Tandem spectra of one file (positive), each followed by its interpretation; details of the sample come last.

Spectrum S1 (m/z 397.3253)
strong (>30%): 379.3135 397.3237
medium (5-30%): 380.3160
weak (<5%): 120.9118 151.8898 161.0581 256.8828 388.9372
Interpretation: Unassigned. Retention 2.3 min.

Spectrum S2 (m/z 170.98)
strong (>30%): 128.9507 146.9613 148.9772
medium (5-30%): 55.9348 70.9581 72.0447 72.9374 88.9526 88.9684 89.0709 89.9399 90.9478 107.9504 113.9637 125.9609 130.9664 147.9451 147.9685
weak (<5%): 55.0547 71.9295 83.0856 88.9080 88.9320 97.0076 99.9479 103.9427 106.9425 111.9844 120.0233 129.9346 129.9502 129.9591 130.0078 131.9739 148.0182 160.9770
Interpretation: Likely inorganic or metal-containing ion. Retention 2.3 min.

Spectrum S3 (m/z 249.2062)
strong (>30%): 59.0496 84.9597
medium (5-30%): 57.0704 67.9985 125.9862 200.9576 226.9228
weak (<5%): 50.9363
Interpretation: No annotation. Retention 2.3 min.

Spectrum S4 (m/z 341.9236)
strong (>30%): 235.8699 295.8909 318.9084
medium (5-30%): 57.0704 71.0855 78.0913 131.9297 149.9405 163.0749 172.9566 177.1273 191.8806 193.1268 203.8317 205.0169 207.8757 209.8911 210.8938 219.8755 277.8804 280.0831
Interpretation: Likely inorganic or metal-containing ion. Retention 2.5 min.

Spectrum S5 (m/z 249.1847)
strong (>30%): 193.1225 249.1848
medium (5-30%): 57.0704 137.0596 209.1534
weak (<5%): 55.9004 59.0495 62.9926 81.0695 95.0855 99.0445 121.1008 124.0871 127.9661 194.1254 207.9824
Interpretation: No confident match or formula. Retention 2.5 min.

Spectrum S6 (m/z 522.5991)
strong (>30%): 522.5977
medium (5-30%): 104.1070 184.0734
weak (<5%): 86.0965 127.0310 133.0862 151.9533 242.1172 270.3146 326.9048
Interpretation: Unknown. Retention 2.6 min.

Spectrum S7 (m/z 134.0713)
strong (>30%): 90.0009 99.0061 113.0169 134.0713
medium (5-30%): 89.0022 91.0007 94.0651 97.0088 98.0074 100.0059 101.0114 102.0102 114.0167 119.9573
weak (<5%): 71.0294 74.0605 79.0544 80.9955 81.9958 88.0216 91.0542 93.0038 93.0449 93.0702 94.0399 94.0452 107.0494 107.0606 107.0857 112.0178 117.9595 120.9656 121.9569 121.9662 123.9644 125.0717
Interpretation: Not annotated. Retention 2.6 min.

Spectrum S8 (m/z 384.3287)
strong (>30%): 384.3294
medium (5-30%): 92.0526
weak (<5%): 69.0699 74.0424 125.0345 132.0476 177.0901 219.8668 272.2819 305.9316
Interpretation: No annotation. Retention 2.6 min.

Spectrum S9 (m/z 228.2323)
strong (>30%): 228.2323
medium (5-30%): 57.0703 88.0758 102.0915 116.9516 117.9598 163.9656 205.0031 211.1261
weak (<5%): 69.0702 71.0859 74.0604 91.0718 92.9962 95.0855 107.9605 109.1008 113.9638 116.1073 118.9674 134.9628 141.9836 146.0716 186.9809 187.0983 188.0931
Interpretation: No annotation. Retention 2.6 min.

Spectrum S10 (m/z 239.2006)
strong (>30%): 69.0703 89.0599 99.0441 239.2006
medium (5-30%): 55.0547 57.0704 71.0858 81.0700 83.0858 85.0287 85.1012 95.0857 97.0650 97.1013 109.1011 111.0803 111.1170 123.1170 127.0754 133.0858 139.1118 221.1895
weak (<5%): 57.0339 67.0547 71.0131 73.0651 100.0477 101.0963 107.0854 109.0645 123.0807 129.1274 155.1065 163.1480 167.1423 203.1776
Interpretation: No confident match or formula. Retention 2.6 min.

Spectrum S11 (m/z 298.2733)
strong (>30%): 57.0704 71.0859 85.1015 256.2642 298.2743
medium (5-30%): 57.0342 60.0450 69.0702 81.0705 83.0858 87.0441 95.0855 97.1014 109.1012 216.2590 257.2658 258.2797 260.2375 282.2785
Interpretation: Not annotated. Retention 2.6 min.

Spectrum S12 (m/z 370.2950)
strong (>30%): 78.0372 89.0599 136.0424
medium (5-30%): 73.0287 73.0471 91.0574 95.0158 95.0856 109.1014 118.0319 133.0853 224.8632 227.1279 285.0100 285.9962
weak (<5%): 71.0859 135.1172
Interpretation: Not annotated. Retention 2.7 min.

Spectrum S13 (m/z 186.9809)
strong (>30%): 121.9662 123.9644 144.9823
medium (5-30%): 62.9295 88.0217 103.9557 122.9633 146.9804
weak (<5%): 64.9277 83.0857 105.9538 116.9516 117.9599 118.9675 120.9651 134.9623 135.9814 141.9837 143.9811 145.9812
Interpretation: Likely inorganic or metal-containing ion. Retention 2.7 min.

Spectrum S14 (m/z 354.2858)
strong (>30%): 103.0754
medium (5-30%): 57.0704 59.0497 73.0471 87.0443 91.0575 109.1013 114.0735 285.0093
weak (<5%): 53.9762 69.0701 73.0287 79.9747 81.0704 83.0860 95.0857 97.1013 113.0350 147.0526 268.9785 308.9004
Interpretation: Unknown. Retention 2.7 min.

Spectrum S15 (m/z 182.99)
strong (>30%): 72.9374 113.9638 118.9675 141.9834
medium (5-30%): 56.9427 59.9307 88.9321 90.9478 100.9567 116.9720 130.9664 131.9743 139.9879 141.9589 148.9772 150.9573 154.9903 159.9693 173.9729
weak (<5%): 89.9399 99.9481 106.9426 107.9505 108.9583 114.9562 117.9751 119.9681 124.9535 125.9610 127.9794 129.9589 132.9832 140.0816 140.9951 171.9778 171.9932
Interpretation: Likely inorganic or metal-containing ion. Retention 2.7 min.

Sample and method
Mass spectrometer: Q Exactive
Method: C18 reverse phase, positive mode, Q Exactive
Run type: blank
Project: ONR Primary - plasma
Tags: sleep, GNPS, plasma, metabolomics
